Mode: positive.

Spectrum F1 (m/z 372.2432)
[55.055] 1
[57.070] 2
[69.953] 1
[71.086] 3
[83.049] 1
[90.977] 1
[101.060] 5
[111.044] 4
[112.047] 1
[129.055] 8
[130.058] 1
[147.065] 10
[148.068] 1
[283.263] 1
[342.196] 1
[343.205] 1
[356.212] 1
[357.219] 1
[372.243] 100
By mass alone: 147.065 C6H11O4+, 129.055 C6H9O3+, 111.044 C6H7O2+, 101.060 C5H9O2+, 83.049 C5H7O+, 71.086 C5H11+, 57.070 C4H9+, 55.055 C4H7+. Retention time: 726 s.

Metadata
Organism or sample type: Alternaria
Mass spectrometer: Q Exactive
Preparation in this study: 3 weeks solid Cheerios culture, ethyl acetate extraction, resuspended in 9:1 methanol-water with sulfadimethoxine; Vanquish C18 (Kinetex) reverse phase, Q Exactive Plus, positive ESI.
Extract: ethyl acetate
Time: 3 weeks
Material: fungal culture extract
Method: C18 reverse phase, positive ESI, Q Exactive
Study: Chemical and Genetic Fungal Diversity
Keywords: LCMS, ALTERNARIA
